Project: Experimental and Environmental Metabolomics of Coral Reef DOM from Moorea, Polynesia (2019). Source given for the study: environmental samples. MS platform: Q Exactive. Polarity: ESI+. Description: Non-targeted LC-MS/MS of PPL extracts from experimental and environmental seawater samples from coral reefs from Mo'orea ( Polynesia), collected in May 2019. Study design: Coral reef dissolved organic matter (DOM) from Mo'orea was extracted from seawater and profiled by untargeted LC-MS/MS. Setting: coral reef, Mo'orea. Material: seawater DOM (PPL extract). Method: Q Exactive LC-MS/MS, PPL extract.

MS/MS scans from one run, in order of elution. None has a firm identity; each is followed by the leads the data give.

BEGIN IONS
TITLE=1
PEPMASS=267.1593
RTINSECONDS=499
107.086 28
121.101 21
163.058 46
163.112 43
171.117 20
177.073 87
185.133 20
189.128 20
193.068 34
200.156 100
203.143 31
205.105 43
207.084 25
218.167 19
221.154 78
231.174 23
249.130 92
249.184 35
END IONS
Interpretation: Ion formula C15H23O4+; adduct and structure open.

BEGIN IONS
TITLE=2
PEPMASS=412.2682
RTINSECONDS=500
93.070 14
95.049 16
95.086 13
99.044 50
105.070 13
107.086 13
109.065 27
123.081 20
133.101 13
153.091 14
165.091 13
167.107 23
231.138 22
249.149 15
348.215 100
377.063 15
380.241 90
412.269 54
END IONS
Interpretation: Best ion formula, uncertain: C22H38NO6+. This scan alone may not settle the call.
Peak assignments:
m/z 412.269 C22H38NO6+ (precursor)
m/z 249.149 C15H21O3+
m/z 167.107 C10H15O2+
m/z 165.091 C10H13O2+
m/z 153.091 C9H13O2+
m/z 133.101 C10H13+
m/z 109.065 C7H9O+
m/z 107.086 C8H11+
m/z 105.070 C8H9+
m/z 99.044 C5H7O2+
m/z 95.086 C7H11+
m/z 95.049 C6H7O+
m/z 93.070 C7H9+

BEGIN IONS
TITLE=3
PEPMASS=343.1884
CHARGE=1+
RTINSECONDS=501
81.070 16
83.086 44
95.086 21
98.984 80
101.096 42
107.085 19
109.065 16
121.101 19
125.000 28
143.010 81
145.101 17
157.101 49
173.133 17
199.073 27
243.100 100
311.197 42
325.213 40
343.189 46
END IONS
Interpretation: [M+H]+ of C14H31O7P; a weak lead is bis(2-butoxyethyl) 2-hydroxyethyl phosphate, CCCCOCCOP(=O)(OCCO)OCCOCCCC or something close to it.
Peak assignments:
m/z 343.189 C14H32O7P+ (precursor)
m/z 243.100 C8H20O6P+
m/z 199.073 C6H16O5P+
m/z 173.133 C13H17+
m/z 157.101 C12H13+
m/z 145.101 C11H13+
m/z 143.010 C2H8O5P+
m/z 125.000 C2H6O4P+
m/z 109.065 C7H9O+
m/z 107.085 C8H11+
m/z 101.096 C6H13O+
m/z 98.984 H4O4P+
m/z 95.086 C7H11+
m/z 83.086 C6H11+
m/z 81.070 C6H9+
Possible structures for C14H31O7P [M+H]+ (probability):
bis(2-butoxyethyl) 2-hydroxyethyl phosphate, CCCCOCCOP(=O)(OCCO)OCCOCCCC, p=27%
other, p=73%
